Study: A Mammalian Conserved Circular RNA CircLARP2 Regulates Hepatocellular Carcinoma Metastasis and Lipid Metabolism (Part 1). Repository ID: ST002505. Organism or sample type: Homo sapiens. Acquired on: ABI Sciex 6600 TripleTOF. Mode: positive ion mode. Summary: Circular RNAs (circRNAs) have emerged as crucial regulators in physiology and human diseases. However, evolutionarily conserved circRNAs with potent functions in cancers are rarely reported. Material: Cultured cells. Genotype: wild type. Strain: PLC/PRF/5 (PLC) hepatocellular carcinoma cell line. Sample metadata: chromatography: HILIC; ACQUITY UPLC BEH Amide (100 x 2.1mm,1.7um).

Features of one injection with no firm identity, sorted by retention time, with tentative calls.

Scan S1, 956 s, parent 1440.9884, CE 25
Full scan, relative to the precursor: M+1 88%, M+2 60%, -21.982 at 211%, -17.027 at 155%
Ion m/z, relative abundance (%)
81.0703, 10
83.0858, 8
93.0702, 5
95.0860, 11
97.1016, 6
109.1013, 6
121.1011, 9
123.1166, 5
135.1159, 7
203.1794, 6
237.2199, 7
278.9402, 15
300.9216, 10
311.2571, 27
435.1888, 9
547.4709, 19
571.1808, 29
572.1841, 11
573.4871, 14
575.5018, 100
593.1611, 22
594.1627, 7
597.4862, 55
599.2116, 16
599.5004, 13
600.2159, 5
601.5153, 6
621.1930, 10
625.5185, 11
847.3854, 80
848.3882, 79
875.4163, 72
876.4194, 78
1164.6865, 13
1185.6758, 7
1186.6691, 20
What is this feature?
Best ion formula, uncertain: C79H144NO17P2+. A better scan would help confirm this. Much of the strong signal is not assigned to this ion.

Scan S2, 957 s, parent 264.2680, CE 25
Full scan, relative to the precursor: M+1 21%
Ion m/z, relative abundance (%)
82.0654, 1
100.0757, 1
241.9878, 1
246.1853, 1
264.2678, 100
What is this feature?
The ion is C18H34N+. A better scan would help confirm this.

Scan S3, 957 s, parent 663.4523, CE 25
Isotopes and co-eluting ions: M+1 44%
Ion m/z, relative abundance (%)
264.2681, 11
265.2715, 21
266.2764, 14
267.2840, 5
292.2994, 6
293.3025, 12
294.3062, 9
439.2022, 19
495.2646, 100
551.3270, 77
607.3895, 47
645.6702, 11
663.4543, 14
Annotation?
Best ion formula, uncertain: C42H64O4P+. The call may need more than this one scan. Estimated probability 0.75.
Peak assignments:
439.2022 = C26H32O4P+
495.2646 = C30H40O4P+ (C12H24 lost)
551.3270 = C34H48O4P+ (C8H16 lost)
607.3895 = C38H56O4P+ (C4H8 lost)
663.4543 = precursor
Candidates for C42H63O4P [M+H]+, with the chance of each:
Tris(2,4-di-tert-butylphenyl)phosphate, CC(C)(C)c1ccc(OP(=O)(Oc2ccc(C(C)(C)C)cc2C(C)(C)C)Oc2ccc(C(C)(C)C)cc2C(C)(C)C)c(C(C)(C)C)c1: 0.36
tris(3,5-ditert-butylphenyl) phosphate, CC(C)(C)c1cc(OP(=O)(Oc2cc(C(C)(C)C)cc(C(C)(C)C)c2)Oc2cc(C(C)(C)C)cc(C(C)(C)C)c2)cc(C(C)(C)C)c1: 0.08
other: 0.56

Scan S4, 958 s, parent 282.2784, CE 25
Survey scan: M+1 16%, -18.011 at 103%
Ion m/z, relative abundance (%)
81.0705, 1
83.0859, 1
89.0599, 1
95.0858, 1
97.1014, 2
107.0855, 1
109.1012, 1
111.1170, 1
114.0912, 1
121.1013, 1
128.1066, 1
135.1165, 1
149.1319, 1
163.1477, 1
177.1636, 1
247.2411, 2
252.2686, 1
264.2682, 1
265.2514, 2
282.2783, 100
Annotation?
The ion is C18H36NO+. Class: Fatty Acyls. Estimated probability 1.00.
Peak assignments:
81.0705 = C6H9+
83.0859 = C6H11+ (C12H25NO lost)
95.0858 = C7H11+ (C11H25NO lost)
97.1014 = C7H13+ (C11H23NO lost)
107.0855 = C8H11+ (C10H25NO lost)
109.1012 = C8H13+ (C10H23NO lost)
111.1170 = C8H15+ (C10H21NO lost)
114.0912 = C6H12NO+ (C12H24 lost)
121.1013 = C9H13+ (C9H23NO lost)
128.1066 = C7H14NO+ (C11H22 lost)
135.1165 = C10H15+ (C8H21NO lost)
149.1319 = C11H17+ (C7H19NO lost)
247.2411 = C18H31+ (H2O + NH3 lost)
252.2686 = C17H34N+ (CH2O lost)
264.2682 = C18H34N+ (H2O lost)
282.2783 = precursor

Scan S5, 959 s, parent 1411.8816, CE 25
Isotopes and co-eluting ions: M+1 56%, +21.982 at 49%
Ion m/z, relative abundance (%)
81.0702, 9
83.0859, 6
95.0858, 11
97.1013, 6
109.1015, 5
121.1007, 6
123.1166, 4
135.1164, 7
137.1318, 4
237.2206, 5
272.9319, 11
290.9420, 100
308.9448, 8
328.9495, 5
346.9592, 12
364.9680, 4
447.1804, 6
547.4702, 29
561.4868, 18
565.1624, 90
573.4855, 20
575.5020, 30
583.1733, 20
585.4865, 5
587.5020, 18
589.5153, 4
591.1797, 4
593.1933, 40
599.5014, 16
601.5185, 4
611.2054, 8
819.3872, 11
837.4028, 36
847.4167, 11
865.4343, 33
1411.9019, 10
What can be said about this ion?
By mass alone: 135.1164 C10H15+, 121.1007 C9H13+, 109.1015 C8H13+, 97.1013 C7H13+, 95.0858 C7H11+, 83.0859 C6H11+, 81.0702 C6H9+.

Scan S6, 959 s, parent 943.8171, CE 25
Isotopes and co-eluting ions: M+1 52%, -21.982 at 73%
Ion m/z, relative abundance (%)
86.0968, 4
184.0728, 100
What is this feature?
Best ion formula, uncertain: C55H112N2O7P+. Estimated probability 0.56.
Peak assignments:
86.0968 = C5H12N+
184.0728 = C5H15NO4P+

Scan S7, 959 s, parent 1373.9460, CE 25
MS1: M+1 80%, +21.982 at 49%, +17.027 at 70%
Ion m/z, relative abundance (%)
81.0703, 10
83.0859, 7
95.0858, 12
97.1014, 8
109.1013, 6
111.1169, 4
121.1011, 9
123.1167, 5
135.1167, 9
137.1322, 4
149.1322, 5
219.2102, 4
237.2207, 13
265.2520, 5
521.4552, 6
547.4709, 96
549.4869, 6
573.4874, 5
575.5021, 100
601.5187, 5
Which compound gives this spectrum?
The ion is C75H139O17P2+. Much of the strong signal is not assigned to this ion.

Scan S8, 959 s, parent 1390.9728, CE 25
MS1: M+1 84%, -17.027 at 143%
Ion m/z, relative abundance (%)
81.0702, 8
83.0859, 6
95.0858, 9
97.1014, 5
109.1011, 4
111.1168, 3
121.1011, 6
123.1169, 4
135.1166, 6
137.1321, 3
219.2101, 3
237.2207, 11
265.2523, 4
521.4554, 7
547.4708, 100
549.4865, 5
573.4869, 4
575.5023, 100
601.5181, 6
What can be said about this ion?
The ion is C75H142NO17P2+. Much of the strong signal is not assigned to this ion.

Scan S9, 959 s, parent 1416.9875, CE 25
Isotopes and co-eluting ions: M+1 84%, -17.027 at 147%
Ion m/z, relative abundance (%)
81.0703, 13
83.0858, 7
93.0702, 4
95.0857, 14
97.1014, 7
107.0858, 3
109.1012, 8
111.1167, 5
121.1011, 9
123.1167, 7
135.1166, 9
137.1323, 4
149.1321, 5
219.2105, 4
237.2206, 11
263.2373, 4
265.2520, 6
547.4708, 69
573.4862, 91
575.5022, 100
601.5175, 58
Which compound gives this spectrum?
Best ion formula, uncertain: C77H144NO17P2+. Much of the strong signal is not assigned to this ion.

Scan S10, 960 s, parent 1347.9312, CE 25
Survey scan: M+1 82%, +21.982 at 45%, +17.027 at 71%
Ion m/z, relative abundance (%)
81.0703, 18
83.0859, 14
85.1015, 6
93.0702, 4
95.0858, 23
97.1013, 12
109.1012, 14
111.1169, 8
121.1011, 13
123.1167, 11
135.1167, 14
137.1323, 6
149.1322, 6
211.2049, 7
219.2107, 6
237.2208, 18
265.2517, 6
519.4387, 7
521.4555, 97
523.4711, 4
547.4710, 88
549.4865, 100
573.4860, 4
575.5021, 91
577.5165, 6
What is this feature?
Best ion formula, uncertain: C73H137O17P2+. Much of the strong signal is not assigned to this ion.

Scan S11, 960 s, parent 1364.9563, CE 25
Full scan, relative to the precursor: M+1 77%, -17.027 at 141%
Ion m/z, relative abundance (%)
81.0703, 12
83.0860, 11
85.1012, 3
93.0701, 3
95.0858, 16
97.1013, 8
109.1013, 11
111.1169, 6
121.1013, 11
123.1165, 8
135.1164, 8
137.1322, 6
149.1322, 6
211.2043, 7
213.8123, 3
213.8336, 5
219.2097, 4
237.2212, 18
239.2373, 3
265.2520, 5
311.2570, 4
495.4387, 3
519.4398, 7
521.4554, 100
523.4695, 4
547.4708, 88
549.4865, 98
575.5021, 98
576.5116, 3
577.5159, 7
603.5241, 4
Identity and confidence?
Best ion formula, uncertain: C73H140NO17P2+. This ion alone may not settle the call. Much of the strong signal is not assigned to this ion.

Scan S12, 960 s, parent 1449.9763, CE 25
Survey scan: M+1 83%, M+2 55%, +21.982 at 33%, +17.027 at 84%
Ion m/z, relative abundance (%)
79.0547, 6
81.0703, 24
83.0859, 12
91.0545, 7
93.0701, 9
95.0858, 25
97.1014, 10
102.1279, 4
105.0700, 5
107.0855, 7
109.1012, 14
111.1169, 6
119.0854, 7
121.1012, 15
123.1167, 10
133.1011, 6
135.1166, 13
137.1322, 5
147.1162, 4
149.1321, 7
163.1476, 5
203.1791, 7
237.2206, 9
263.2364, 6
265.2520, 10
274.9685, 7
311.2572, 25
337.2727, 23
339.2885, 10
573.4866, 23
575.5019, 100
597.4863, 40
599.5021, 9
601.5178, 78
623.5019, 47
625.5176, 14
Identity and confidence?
The ion is C79H144NaO17P2+. This ion alone may not settle the call. Much of the strong signal is not assigned to this ion.

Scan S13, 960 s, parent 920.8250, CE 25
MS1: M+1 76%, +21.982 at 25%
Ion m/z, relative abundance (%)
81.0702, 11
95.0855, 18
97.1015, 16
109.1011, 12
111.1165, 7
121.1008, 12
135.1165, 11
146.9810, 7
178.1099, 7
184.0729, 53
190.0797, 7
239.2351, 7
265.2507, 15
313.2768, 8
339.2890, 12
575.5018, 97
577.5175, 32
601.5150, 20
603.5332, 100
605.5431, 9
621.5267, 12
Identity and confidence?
By mass alone: 135.1165 C10H15+, 121.1008 C9H13+, 111.1165 C8H15+, 109.1011 C8H13+, 97.1015 C7H13+, 95.0855 C7H11+, 81.0702 C6H9+.

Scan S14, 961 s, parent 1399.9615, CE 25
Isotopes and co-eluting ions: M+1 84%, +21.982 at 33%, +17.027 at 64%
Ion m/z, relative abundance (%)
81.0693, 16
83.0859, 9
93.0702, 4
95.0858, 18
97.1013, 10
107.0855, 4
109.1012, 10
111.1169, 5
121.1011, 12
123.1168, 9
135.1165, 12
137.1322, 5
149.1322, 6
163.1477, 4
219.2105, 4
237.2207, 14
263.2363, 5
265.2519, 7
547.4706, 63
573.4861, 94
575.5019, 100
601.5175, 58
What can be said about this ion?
Best ion formula, uncertain: C77H141O17P2+. Much of the strong signal is not assigned to this ion.

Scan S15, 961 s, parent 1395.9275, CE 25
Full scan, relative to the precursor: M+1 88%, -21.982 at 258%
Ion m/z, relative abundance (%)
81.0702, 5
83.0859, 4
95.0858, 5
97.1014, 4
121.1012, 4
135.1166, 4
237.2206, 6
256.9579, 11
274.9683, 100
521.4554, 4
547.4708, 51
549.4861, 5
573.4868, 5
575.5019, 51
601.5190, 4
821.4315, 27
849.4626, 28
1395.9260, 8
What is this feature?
Best ion formula, uncertain: C75H138NaO17P2+. Much of the strong signal is not assigned to this ion.

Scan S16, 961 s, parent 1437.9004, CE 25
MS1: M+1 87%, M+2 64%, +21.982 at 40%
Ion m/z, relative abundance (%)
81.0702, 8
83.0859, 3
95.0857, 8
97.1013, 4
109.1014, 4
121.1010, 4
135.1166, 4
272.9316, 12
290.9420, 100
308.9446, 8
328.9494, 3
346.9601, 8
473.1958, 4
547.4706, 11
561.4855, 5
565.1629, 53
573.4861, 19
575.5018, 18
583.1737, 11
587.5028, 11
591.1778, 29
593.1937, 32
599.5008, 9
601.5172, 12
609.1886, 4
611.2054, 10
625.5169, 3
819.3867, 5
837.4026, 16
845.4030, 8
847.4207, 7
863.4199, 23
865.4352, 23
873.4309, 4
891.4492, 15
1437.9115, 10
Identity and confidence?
By mass alone: 95.0857 C7H11+, 81.0702 C6H9+.
